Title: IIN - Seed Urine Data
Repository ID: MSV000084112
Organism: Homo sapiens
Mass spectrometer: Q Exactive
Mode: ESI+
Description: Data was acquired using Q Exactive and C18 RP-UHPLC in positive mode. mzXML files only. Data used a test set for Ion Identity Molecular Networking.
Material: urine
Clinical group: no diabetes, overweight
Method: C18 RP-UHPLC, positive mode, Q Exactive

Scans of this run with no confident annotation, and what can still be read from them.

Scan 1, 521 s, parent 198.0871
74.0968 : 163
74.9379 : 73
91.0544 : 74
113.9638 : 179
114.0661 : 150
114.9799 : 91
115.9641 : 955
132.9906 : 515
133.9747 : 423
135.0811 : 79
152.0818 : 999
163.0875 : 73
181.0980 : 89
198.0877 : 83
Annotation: Tentative composition C8H12N3O3+. This spectrum alone may not be enough to confirm it. Much of the strong signal is not assigned to this ion.

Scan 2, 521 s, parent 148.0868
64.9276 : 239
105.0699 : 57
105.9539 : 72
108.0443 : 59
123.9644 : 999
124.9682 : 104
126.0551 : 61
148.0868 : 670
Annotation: Composition C8H10N3+; not identified further. Another ion of the same compound would help confirm this. Much of the strong signal is not assigned to this ion.

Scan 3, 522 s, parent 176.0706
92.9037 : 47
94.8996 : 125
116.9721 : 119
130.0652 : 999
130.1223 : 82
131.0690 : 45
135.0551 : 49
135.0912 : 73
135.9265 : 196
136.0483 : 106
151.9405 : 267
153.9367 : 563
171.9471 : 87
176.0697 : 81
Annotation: [M+H]+ of C10H9NO2; best candidate, uncertain: Indole-3-acetic acid, O=C(O)Cc1c[nH]c2ccccc12.

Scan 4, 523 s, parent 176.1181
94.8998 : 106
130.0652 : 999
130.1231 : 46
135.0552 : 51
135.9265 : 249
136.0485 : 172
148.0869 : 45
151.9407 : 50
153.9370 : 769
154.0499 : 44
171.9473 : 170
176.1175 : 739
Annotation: Tentative composition C10H14N3+.

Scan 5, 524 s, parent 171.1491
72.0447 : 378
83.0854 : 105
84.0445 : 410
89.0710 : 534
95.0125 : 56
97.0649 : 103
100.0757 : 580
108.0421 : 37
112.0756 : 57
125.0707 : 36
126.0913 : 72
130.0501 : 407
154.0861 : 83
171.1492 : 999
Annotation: [M+H]+ of C9H18N2O; a weak lead is 3-Cyclohexyl-1,1-dimethylurea, CN(C)C(=O)NC1CCCCC1 or something close to it.
Candidates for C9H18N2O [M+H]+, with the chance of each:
3-Cyclohexyl-1,1-dimethylurea, CN(C)C(=O)NC1CCCCC1, p=44%
something else, p=56%
Annotated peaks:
72.0447 C3H6NO+ loss of C6H13N
83.0854 C6H11+ loss of C3H8N2O
84.0445 C4H6NO+ loss of C5H13N
89.0710 C3H9N2O+ loss of C6H10
97.0649 C6H9O+ loss of C3H10N2
100.0757 C5H10NO+ loss of C4H9N
112.0756 C6H10NO+ loss of C3H9N
126.0913 C7H12NO+ loss of C2H7N
171.1492 C9H19N2O+ (precursor)

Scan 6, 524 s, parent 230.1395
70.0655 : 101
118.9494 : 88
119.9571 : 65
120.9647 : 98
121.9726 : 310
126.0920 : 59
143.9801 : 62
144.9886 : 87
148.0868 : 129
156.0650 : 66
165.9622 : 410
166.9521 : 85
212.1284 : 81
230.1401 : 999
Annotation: Losses from the precursor: H2O to 212.1284. Low-mass fragments fit 148.0868 C8H10N3+, 126.0920 C7H12NO+, 70.0655 C4H8N+.

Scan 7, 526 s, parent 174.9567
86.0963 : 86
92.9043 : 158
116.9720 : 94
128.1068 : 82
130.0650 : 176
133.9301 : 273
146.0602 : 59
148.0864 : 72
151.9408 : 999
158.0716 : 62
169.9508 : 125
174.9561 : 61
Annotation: Likely inorganic or metal-containing ion. This scan alone may not settle the call.

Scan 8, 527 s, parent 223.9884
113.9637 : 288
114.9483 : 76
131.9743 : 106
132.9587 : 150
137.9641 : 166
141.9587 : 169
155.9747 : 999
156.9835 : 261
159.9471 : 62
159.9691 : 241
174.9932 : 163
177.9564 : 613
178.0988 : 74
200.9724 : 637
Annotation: Likely inorganic or metal-containing ion.

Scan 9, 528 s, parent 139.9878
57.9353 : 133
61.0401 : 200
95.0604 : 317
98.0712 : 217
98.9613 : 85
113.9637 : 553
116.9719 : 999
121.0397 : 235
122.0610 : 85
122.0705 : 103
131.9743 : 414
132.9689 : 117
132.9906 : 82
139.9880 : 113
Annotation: Likely inorganic or metal-containing ion. This scan alone may not settle the call.

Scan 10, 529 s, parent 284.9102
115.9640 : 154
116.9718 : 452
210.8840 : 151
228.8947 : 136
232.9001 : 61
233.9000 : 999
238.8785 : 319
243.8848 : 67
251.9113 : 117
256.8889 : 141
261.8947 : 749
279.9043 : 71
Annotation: Likely inorganic or metal-containing ion.

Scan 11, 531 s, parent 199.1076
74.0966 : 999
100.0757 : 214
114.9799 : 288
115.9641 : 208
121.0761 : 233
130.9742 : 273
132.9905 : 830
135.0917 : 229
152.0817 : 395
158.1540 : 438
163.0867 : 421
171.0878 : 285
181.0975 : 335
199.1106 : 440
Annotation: Tentative composition C9H15N2O3+. This scan alone may not settle the call.

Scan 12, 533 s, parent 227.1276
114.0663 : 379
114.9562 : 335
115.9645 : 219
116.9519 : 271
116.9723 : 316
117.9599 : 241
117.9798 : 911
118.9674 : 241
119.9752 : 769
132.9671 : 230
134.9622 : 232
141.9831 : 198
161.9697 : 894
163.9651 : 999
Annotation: Tentative composition C12H19O4+. This spectrum alone may not be enough to confirm it. Much of the strong signal is not assigned to this ion.

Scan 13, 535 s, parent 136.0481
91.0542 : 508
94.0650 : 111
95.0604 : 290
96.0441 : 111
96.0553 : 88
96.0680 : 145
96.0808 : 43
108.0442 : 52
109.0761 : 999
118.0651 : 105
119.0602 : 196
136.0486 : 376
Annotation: Low-mass fragments fit 96.0553 C4H6N3+.

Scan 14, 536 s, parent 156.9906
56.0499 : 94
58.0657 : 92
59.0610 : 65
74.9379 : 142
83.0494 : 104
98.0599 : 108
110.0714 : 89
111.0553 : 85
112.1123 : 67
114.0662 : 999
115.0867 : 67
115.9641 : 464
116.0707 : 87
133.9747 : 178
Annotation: Unassigned.

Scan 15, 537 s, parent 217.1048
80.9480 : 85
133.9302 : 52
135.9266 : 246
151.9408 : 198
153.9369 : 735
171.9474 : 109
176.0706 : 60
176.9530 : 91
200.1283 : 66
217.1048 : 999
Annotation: Likely inorganic or metal-containing ion.

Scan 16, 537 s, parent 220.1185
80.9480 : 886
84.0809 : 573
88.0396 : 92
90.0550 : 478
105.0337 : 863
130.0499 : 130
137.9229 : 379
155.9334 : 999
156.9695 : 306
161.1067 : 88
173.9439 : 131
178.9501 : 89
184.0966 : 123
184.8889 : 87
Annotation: Tentative composition C9H18NO5+. This scan alone may not settle the call. Much of the strong signal is not assigned to this ion.

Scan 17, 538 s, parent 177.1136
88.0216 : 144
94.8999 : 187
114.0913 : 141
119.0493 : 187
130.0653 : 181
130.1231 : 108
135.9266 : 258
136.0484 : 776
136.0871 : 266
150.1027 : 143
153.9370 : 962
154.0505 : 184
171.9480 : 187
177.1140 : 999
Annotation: Tentative composition C9H13N4+. This spectrum alone may not be enough to confirm it.

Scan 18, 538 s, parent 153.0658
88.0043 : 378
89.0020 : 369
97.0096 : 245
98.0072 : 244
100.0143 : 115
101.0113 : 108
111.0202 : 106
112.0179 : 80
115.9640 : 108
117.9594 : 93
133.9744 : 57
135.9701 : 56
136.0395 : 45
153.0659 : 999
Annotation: Tentative composition C7H9N2O2+.

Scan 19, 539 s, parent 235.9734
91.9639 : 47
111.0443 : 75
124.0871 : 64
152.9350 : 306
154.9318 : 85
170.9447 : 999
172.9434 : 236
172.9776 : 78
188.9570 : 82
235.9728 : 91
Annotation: Likely inorganic or metal-containing ion.

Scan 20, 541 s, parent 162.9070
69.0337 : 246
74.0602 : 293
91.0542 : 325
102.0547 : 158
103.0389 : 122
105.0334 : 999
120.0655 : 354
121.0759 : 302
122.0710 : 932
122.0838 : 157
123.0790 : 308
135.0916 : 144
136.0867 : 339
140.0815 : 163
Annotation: No confident match or formula.

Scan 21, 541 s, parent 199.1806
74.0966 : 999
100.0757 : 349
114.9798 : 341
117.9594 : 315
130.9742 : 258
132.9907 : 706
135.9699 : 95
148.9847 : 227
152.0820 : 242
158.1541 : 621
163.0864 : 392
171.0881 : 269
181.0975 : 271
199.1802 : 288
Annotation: Tentative composition C11H23N2O+. This scan alone may not settle the call. Much of the strong signal is not assigned to this ion.

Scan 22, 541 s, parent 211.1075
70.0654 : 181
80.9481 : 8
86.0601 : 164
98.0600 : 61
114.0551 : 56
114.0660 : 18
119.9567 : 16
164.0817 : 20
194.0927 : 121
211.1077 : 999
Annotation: [M+H]+ of C10H14N2O3; a weak lead is Cyclic-Pro-hyp, O=C1C2CC(O)CN2C(=O)C2CCCN12 or something close to it.
Candidates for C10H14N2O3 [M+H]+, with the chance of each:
Cyclic-Pro-hyp, O=C1C2CC(O)CN2C(=O)C2CCCN12, p=60%
something else, p=40%
Annotated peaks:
70.0654 C4H8N+
86.0601 C4H8NO+
98.0600 C5H8NO+
114.0551 C5H8NO2+ loss of C5H7NO
211.1077 C10H15N2O3+ (precursor)

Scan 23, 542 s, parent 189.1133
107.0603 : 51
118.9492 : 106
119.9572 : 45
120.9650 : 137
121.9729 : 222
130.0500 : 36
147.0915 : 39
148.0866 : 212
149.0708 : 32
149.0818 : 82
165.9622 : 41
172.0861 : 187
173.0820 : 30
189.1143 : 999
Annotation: Likely inorganic or metal-containing ion.

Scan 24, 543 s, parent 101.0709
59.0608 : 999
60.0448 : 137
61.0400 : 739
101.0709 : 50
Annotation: Tentative composition C4H9N2O+.
Annotated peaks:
59.0608 C2H7N2+ loss of C2H2O
60.0448 C2H6NO+ loss of C2H3N
101.0709 C4H9N2O+ (precursor)

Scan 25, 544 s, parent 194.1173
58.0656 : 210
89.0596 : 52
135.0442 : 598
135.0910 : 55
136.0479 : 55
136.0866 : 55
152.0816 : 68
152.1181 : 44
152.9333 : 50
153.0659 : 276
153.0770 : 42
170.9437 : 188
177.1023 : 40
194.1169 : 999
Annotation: C11H16NO2+; most likely C11H15NO2 as [M+H]+. No structure assigned.
Annotated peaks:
58.0656 C3H8N+
135.0442 C8H7O2+ loss of C3H9N
194.1169 C11H16NO2+ (precursor)

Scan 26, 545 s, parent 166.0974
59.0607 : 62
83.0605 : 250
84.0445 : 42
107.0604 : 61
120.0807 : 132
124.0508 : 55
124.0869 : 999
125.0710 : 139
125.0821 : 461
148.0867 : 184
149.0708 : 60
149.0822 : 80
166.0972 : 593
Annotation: C8H12N3O+; most likely C8H11N3O as [M+H]+. No structure assigned.
Candidates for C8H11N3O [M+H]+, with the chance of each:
N-(2,5-dimethylpyrimidin-4-yl)acetamide, CC(=O)Nc1nc(C)ncc1C (in silico), p=9%
CC(=O)Nc1cnc(C)nc1C (in silico), p=4%
CC(=O)Nc1nc(C)cnc1C (in silico), p=4%
something else, p=83%
Annotated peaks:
59.0607 C2H7N2+
83.0605 C4H7N2+ loss of C4H5NO
84.0445 C4H6NO+ loss of C4H6N2
107.0604 C6H7N2+ loss of C2H5NO
124.0508 C5H6N3O+ loss of C3H6
124.0869 C6H10N3+ loss of C2H2O
125.0710 C6H9N2O+ loss of C2H3N
148.0867 C8H10N3+ loss of H2O
149.0708 C8H9N2O+ loss of NH3
166.0972 C8H12N3O+ (precursor)

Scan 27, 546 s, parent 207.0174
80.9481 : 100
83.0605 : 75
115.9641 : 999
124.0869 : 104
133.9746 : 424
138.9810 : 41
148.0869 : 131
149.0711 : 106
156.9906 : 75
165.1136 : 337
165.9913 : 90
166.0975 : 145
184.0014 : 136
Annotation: Low-mass fragments fit 83.0605 C4H7N2+.

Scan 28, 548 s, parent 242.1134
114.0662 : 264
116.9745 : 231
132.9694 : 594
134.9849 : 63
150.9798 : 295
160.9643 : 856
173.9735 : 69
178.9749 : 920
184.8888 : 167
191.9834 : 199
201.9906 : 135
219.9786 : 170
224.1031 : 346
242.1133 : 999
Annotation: Likely inorganic or metal-containing ion.

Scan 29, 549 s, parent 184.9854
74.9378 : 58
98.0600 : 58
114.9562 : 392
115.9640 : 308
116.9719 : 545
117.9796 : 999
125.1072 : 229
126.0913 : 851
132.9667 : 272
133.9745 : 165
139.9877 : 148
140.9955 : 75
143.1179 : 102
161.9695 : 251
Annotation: Likely inorganic or metal-containing ion.
